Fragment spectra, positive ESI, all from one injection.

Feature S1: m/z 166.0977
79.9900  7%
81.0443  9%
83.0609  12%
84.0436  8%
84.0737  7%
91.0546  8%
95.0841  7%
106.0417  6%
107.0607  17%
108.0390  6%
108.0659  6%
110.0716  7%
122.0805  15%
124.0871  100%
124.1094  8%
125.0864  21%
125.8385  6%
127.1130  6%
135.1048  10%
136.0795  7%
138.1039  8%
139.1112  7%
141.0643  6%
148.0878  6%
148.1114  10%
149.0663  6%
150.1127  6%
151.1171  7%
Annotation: C8H12N3O+; most likely C8H11N3O as [M+H]+. No structure assigned. Eluted at 10.1 min.
Structure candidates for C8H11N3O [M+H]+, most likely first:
CC(=O)Nc1nc(N)ccc1C (in silico) (0.06)
CC(=O)Nc1ccc(C)c(N)n1 (in silico) (0.06)
CC(=O)Nc1cc(C)cc(N)n1 (in silico) (0.03)
other (0.85)
Assigned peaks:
81.0443: C4H5N2+ (C4H7NO lost)
83.0609: C4H7N2+ (C4H5NO lost)
84.0436: C4H6NO+ (C4H6N2 lost)
91.0546: C7H7+ (CH5N3O lost)
95.0841: C7H11+ (CHN3O lost)
107.0607: C6H7N2+ (C2H5NO lost)
110.0716: C5H8N3+ (C3H4O lost)
124.0871: C6H10N3+ (C2H2O lost)
148.0878: C8H10N3+ (H2O lost)

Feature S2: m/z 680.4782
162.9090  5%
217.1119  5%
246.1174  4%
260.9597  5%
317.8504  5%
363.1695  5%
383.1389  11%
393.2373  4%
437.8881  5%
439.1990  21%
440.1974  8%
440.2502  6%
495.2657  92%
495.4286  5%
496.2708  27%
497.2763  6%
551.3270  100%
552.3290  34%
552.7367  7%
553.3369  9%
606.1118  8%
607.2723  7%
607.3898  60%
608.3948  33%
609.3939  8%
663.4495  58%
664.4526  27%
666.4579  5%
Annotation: Best ion formula, uncertain: C42H67NO4P+. Eluted at 9.7 min.
Assigned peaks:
363.1695: C20H28O4P+
383.1389: C22H24O4P+
439.1990: C26H32O4P+
440.1974: C25H31NO4P+
495.2657: C30H40O4P+ (C12H27N lost)
551.3270: C34H48O4P+ (C8H19N lost)
607.3898: C38H56O4P+ (C4H11N lost)
663.4495: C42H64O4P+ (NH3 lost)

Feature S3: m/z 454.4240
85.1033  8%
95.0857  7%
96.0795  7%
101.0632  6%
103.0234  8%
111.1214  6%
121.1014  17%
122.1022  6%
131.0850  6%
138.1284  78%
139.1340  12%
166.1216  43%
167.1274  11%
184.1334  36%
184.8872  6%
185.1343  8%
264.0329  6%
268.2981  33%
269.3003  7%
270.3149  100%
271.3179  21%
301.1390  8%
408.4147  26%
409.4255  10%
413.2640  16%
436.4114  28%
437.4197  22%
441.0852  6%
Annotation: Tentatively 10-(octadecylamino)-10-oxodecanoic acid, CCCCCCCCCCCCCCCCCCNC(=O)CCCCCCCCC(=O)O or a related isomer (C28H55NO3, [M+H]+). Eluted at 9.6 min.
Structure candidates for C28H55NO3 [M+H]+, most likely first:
10-(octadecylamino)-10-oxodecanoic acid, CCCCCCCCCCCCCCCCCCNC(=O)CCCCCCCCC(=O)O (0.66)
other (0.34)
Assigned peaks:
95.0857: C7H11+
96.0795: C6H10N+
121.1014: C9H13+
131.0850: C10H11+
138.1284: C9H16N+
166.1216: C10H16NO+
184.1334: C10H18NO2+
268.2981: C18H38N+ (C10H18O3 lost)
270.3149: C18H40N+ (C10H16O3 lost)
436.4114: C28H54NO2+ (H2O lost)

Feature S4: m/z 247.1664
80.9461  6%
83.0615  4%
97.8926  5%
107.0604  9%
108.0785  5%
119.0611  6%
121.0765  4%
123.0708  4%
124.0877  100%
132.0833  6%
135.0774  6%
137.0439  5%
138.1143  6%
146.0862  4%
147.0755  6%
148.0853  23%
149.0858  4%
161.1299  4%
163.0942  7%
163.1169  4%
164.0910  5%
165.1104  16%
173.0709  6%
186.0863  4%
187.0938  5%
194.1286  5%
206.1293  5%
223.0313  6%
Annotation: Best ion formula, uncertain: C12H19N6+. A better scan would help confirm this. Eluted at 8.5 min.
Assigned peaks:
83.0615: C4H7N2+ (C8H12N4 lost)
107.0604: C6H7N2+ (C6H12N4 lost)
119.0611: C7H7N2+ (C5H12N4 lost)
121.0765: C7H9N2+ (C5H10N4 lost)
124.0877: C6H10N3+ (C6H9N3 lost)
148.0853: C8H10N3+ (C4H9N3 lost)

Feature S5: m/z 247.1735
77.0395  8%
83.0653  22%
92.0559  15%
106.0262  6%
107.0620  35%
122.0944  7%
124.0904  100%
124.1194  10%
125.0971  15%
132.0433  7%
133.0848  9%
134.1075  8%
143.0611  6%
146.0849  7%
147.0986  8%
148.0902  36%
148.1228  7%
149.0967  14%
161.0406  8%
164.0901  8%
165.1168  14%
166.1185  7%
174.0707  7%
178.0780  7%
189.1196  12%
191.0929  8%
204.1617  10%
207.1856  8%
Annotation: The ion at 124.0904 would be the monomer if this is a proton-bound dimer. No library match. Formula: undetermined. Eluted at 10.9 min.

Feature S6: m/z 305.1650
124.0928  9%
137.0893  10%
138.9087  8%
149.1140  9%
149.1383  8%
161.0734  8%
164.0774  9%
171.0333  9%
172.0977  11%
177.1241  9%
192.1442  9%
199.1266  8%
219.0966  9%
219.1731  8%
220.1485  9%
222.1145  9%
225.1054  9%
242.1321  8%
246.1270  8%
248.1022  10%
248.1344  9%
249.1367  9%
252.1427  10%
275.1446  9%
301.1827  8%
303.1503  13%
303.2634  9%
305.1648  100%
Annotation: Best ion formula, uncertain: C20H21N2O+. Eluted at 10.9 min.

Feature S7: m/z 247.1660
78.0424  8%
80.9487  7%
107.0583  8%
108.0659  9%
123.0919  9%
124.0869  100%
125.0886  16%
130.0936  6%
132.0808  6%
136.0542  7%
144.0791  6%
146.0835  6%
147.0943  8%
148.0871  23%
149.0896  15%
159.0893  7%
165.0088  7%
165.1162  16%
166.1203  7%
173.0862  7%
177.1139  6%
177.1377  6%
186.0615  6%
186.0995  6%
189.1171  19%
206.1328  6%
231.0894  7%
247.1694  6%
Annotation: Best ion formula, uncertain: C12H19N6+. A better scan would help confirm this. Eluted at 10.1 min.
Assigned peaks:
123.0919: C7H11N2+ (C5H8N4 lost)
124.0869: C6H10N3+ (C6H9N3 lost)
132.0808: C9H10N+ (C3H9N5 lost)
148.0871: C8H10N3+ (C4H9N3 lost)

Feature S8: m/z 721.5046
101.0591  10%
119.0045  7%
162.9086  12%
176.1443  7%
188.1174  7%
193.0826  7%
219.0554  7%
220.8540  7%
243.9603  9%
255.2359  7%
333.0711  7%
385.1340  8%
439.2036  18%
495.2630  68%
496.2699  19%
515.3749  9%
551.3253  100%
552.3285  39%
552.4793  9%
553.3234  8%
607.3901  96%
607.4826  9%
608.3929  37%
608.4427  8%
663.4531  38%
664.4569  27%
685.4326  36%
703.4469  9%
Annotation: Best ion formula, uncertain: C44H70N2O4P+. Another ion of the same compound would help confirm this. Eluted at 9.7 min.
Assigned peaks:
176.1443: C12H18N+
439.2036: C26H32O4P+
495.2630: C30H40O4P+
551.3253: C34H48O4P+ (C10H22N2 lost)
607.3901: C38H56O4P+ (C6H14N2 lost)
663.4531: C42H64O4P+ (C2H6N2 lost)

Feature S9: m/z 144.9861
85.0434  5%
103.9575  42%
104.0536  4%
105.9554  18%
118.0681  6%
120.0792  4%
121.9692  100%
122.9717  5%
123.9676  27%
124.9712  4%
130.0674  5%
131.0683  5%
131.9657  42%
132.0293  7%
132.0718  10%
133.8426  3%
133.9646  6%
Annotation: Likely inorganic or metal-containing ion. Eluted at 11.0 min.

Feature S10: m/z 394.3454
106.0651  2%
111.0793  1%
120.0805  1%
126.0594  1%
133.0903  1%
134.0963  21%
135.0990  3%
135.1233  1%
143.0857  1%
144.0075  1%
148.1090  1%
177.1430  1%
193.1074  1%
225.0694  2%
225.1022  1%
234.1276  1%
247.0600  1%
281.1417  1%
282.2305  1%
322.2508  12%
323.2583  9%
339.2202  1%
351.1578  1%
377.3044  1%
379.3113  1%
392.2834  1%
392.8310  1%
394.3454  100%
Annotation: [M+H]+ of C28H43N; best candidate, uncertain: DODPA, CC(C)(C)CC(C)(C)c1ccc(Nc2ccc(C(C)(C)CC(C)(C)C)cc2)cc1. Eluted at 10.3 min.
Structure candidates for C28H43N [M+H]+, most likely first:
DODPA, CC(C)(C)CC(C)(C)c1ccc(Nc2ccc(C(C)(C)CC(C)(C)C)cc2)cc1 (0.53)
CCC(C)CC(C)(C)c1ccc(Nc2ccc(C(C)(C)CC(C)(C)C)cc2)cc1 (0.07)
other (0.40)
Assigned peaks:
106.0651: C7H8N+
120.0805: C8H10N+
134.0963: C9H12N+
143.0857: C11H11+
322.2508: C23H32N+ (C5H12 lost)
394.3454: C28H44N+ (precursor)

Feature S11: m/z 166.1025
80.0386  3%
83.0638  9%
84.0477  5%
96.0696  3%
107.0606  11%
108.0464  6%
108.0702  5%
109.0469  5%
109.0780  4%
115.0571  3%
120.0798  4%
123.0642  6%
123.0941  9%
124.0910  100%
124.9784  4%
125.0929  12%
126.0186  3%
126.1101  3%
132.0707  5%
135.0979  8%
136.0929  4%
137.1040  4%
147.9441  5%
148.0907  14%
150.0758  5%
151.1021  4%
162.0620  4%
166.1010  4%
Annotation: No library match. Formula: undetermined. Mass differences fit H2O to 148.0907, C2H2O to 124.0910. Eluted at 10.6 min.

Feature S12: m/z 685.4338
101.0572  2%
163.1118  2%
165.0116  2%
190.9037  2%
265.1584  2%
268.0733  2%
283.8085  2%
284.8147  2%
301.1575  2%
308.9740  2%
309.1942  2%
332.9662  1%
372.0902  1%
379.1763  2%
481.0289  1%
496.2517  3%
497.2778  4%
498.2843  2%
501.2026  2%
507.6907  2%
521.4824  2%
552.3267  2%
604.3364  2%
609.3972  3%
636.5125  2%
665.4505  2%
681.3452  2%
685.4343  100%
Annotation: Best ion formula, uncertain: C42H63NaO4P+. Another ion of the same compound would help confirm this. Eluted at 9.6 min.

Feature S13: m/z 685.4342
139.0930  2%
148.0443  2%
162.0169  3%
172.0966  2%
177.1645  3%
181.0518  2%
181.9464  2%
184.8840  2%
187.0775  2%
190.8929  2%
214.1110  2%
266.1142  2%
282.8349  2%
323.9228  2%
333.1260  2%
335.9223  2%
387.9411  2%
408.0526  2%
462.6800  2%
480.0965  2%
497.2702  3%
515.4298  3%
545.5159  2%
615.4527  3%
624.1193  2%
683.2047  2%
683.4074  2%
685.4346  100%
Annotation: Best ion formula, uncertain: C42H63NaO4P+. Another ion of the same compound would help confirm this. Eluted at 9.6 min.

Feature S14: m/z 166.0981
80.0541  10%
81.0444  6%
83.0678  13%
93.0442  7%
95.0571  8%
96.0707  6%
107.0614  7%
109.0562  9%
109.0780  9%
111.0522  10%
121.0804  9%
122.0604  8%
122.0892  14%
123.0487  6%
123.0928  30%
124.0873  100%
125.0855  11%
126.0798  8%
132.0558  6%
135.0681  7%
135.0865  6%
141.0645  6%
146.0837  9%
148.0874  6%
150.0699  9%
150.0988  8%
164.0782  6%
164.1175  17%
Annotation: Best ion formula, uncertain: C8H12N3O+. A better scan would help confirm this. Eluted at 9.6 min.

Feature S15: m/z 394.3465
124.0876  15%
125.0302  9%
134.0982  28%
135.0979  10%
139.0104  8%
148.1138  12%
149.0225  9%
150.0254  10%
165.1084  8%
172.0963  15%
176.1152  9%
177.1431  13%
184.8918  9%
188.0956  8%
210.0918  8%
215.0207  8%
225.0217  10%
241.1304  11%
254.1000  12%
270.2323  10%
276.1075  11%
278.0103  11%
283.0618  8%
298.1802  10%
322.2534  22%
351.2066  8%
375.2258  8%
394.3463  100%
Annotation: Ion formula C28H44N+; adduct and structure open. A better scan would help confirm this. Eluted at 10.4 min.

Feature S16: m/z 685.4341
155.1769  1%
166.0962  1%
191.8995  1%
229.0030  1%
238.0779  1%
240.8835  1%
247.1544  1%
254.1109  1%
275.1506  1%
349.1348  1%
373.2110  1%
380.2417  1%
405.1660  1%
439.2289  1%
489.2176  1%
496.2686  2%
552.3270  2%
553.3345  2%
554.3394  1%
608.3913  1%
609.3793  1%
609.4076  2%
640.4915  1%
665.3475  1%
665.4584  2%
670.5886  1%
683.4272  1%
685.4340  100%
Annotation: Best ion formula, uncertain: C42H63NaO4P+. Another ion of the same compound would help confirm this. Eluted at 9.7 min.

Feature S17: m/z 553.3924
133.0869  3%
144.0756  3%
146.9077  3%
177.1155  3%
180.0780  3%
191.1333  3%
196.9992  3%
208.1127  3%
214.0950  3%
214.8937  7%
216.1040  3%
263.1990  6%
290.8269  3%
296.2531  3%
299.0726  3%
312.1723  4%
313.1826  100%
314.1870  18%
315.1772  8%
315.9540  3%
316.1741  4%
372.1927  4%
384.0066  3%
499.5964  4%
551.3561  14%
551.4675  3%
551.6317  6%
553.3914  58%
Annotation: Best ion formula, uncertain: C30H58NaO5S+. A better scan would help confirm this. Eluted at 10.6 min.
Structure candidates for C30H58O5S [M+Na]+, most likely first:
Didodecyl 3,3'-sulphinylbispropionate, CCCCCCCCCCCCOC(=O)CC[S+]([O-])CCC(=O)OCCCCCCCCCCCC (0.24)
other (0.76)

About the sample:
Organisms in the study include: Homo sapiens, Rattus norvegicus
Acquired on: maXis
Preparation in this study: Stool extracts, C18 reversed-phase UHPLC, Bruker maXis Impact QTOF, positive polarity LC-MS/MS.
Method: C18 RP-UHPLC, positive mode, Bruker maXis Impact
Material: stool
Study: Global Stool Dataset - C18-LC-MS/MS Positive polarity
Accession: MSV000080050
